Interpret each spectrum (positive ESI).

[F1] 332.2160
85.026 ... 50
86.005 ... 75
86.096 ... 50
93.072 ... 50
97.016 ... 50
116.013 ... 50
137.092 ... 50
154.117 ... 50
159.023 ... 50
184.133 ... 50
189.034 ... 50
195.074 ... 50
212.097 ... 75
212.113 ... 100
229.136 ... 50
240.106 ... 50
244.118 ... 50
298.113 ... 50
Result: By mass alone: 86.096 C5H12N+. Often a marker: 86.096 (leucine or isoleucine immonium); isomers are possible. No formula scored well. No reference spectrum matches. The spectrum may be mixed. tR 3.8 min.

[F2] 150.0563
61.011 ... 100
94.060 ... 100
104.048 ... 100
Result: Ion formula C8H8NO2+; adduct and structure open. A better scan would help confirm this. Some main peaks are unassigned, so the spectrum may be mixed. tR 3.8 min.

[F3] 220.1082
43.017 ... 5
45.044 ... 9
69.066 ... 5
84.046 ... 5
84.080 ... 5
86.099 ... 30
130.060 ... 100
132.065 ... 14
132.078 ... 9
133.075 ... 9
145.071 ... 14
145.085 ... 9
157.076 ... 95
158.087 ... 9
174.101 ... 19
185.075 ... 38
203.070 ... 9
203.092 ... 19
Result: Tentative composition C11H14N3O2+. This spectrum alone may not be enough to confirm it. tR 3.8 min.
Annotated peaks: 84.046 = C4H6NO+ (C7H8N2O lost); 84.080 = C5H10N+ (C6H4N2O2 lost); 130.060 = C4H8N3O2+ (C7H6 lost); 132.078 = C4H10N3O2+ (C7H4 lost); 133.075 = C8H9N2+ (C3H5NO2 lost); 157.076 = C10H9N2+ (CH5NO2 lost); 174.101 = C10H12N3+ (CH2O2 lost)

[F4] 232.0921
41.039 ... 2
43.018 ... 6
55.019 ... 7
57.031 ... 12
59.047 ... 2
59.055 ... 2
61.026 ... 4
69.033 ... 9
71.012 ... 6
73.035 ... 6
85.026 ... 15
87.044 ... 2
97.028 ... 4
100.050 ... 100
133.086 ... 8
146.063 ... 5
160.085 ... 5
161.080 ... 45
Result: Tentative composition C8H14N3O5+. tR 3.8 min.
Annotated peaks: 43.018 = C2H3O+ (C6H11N3O4 lost); 55.019 = C3H3O+ (C5H11N3O4 lost); 69.033 = C4H5O+ (C4H9N3O4 lost); 71.012 = C3H3O2+ (C5H11N3O3 lost); 100.050 = C3H6N3O+ (C5H8O4 lost); 133.086 = C6H13O3+ (C2HN3O2 lost); 161.080 = C7H13O4+ (CHN3O lost)

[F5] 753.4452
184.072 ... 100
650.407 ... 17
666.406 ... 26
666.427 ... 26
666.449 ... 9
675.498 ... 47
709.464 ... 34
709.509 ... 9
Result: Tentative formulas, best first: C37H71O11P2+ 0.16. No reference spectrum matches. tR 3.8 min.

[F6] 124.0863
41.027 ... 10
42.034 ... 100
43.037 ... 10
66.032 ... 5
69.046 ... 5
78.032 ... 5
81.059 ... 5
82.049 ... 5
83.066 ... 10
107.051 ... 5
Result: Ion C6H10N3+, likely [M+H]+ of C6H9N3; structure open. tR 3.8 min.
Annotated peaks: 42.034 = C2H4N+ (C4H6N2 lost); 66.032 = C4H4N+ (C2H6N2 lost); 69.046 = C3H5N2+ (C3H5N lost)
Chance of each structure for C6H9N3 [M+H]+: 22% 2,4,6-trimethyl-1,3,5-triazine, Cc1nc(C)nc(C)n1; 16% 3,3'-Iminobispropanenitrile, N#CCCNCCC#N; 62% not listed

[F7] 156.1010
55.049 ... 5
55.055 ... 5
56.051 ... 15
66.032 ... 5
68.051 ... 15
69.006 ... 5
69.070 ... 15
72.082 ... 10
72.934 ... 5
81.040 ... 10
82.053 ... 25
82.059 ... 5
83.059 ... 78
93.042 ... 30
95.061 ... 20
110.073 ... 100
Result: By mass alone: 95.061 C5H7N2+, 72.082 C4H10N+, 69.070 C5H9+. No formula scored well. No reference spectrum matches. The spectrum may be mixed. tR 3.8 min.

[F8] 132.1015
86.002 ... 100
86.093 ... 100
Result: Ion formula C6H14NO2+; adduct and structure open. A better scan would help confirm this. tR 3.8 min.

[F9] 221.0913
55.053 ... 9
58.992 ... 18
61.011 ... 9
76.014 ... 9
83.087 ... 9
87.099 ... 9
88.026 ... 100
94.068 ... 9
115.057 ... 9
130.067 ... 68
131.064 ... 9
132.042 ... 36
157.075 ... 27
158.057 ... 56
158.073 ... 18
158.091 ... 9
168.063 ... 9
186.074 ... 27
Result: By mass alone: 55.053 C4H7+. No formula scored well. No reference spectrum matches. The spectrum may be mixed. tR 3.8 min.

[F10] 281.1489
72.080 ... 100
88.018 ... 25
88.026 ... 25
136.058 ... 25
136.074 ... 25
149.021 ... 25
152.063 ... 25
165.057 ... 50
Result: Tentative composition C14H21N2O4+. tR 3.8 min.
Annotated peaks: 72.080 = C4H10N+; 136.074 = C8H10NO+ (C6H11NO3 lost)
Chance of each structure for C14H20N2O4 [M+H]+: 22% CCCC(N)C(=O)NC(Cc1ccc(O)cc1)C(=O)O; 16% Val-Tyr, CC(C)C(N)C(=O)NC(Cc1ccc(O)cc1)C(=O)O; 62% not listed

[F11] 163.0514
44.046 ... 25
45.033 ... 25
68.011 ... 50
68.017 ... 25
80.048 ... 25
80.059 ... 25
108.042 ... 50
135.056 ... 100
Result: Mass differences fit CO to 135.056. By mass alone: 45.033 C2H5O+. No formula scored well. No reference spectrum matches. tR 3.9 min.

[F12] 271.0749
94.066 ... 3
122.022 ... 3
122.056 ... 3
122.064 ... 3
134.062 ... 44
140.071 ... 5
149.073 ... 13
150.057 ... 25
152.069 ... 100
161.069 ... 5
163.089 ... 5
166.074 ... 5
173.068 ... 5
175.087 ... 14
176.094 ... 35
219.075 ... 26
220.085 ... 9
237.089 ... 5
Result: Tentatively Cc1ncc(CO)c(C2NC(C(=O)O)CS2)c1O (C11H14N2O4S, [M+H]+). tR 3.9 min.
Annotated peaks: 134.062 = C5H12NOS+ (C6H3NO3 lost); 140.071 = C7H10NO2+ (C4H5NO2S lost); 150.057 = C5H12NO2S+ (C6H3NO2 lost); 152.069 = C8H10NO2+ (C3H5NO2S lost); 161.069 = C9H9N2O+ (C2H6O3S lost); 175.087 = C10H11N2O+ (CH4O3S lost); 219.075 = C11H11N2O3+ (H4OS lost); 237.089 = C11H13N2O4+ (H2S lost)
Chance of each structure for C11H14N2O4S [M+H]+: 54% Cc1ncc(CO)c(C2NC(C(=O)O)CS2)c1O; 7% Cc1ncc(CO)c(C=NC(CS)C(=O)O)c1O (in silico); 39% not listed

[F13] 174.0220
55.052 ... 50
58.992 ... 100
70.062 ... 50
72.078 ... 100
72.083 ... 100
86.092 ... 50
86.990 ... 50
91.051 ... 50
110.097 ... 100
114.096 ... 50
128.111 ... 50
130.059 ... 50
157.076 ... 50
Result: Ion formula C6H8NO3S+; adduct and structure open. This ion alone may not settle the call. Some main peaks are unassigned, so the spectrum may be mixed. tR 3.9 min.

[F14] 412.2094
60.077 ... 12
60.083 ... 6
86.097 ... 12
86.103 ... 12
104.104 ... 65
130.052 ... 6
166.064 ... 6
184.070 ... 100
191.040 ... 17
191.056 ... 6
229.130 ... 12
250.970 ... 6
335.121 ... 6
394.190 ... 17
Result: Ion formula C17H35NO8P+; adduct and structure open. A better scan would help confirm this. tR 3.9 min.

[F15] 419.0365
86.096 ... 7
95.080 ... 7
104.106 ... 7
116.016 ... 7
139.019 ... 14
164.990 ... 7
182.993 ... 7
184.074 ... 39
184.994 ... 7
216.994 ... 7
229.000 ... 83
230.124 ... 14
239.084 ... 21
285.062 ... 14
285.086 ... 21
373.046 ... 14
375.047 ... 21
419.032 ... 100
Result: Mass differences fit CO2 to 375.047. By mass alone: 104.106 C5H14NO+, 86.096 C5H12N+. No formula scored well. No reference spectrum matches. tR 3.9 min.

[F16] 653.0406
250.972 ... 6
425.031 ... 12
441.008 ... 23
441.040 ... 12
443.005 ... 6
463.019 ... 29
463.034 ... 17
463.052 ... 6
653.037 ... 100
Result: Tentative formulas, best first: C22H22O21P+ 0.27. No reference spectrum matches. tR 3.9 min.

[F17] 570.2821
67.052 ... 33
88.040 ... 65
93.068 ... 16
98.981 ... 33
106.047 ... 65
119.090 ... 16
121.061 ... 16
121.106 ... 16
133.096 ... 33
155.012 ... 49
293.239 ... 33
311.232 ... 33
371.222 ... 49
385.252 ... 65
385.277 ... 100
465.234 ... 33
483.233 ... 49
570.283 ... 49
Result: Tentatively the lipid LPS 22:6 (C28H44NO9P, [M+H]+). tR 3.9 min.

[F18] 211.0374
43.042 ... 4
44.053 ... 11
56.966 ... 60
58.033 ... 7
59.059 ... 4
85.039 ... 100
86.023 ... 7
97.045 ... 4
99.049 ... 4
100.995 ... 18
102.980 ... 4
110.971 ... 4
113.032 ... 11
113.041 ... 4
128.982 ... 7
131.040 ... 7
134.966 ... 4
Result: By mass alone: 86.023 C3H4NO2+, 85.039 C3H5N2O+. No formula scored well. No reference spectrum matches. tR 3.9 min.

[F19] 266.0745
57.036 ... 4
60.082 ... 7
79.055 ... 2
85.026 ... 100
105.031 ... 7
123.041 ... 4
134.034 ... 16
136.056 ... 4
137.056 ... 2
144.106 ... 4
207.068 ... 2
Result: By mass alone: 60.082 C3H10N+. Tentative formulas, best first: C9H13N3NaO5+ 0.14. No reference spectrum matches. The spectrum may be mixed. tR 3.9 min.

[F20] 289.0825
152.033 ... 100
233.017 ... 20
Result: Tentative composition C11H17N2O5S+. This ion alone may not settle the call. tR 3.9 min.
Annotated peaks: 152.033 = C7H6NO3+ (C4H11NO2S lost)

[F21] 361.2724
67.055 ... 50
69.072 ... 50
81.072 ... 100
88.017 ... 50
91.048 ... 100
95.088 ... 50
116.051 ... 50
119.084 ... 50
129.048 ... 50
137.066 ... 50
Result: Tentative composition C23H37O3+. A better scan would help confirm this. Some main peaks are unassigned, so the spectrum may be mixed. tR 3.9 min.

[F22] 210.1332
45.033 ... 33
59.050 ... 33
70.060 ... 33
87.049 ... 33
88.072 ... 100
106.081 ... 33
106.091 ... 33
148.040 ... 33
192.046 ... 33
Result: Tentative composition C8H20NO5+. This spectrum alone may not be enough to confirm it. Some main peaks are unassigned, so the spectrum may be mixed. tR 3.9 min.

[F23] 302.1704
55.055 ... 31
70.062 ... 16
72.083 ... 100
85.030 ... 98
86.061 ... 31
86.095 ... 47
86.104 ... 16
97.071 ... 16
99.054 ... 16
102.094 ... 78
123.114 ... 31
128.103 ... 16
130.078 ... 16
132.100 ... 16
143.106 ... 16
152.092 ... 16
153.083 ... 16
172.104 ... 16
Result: Tentative composition C13H24N3O5+. This ion alone may not settle the call. Some main peaks are unassigned, so the spectrum may be mixed. The spectrum may be mixed. tR 3.9 min.

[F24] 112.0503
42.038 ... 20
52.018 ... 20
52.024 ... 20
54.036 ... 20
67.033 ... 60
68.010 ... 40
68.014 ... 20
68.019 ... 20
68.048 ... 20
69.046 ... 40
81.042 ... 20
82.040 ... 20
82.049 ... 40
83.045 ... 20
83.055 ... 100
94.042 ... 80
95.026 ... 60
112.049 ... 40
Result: Ion C4H6N3O+, likely [M+H]+ of C4H5N3O; structure open. Some main peaks are unassigned, so the spectrum may be mixed. tR 3.9 min.

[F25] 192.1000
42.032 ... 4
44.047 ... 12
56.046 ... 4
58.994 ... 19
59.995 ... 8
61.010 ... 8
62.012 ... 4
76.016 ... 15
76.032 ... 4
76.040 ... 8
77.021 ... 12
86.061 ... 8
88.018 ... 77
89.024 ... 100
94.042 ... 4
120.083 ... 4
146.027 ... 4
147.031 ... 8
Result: Tentative composition C11H14NO2+. Possibly formed in the source. Some main peaks are unassigned, so the spectrum may be mixed. The spectrum may be mixed. tR 3.9 min.

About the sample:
Organism or sample type: Homo sapiens
Mass spectrometer: ABI Sciex 6600 TripleTOF
Strain: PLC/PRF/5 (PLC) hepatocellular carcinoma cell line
Genotype: circLARP2 knockout
Material: Cultured cells
Run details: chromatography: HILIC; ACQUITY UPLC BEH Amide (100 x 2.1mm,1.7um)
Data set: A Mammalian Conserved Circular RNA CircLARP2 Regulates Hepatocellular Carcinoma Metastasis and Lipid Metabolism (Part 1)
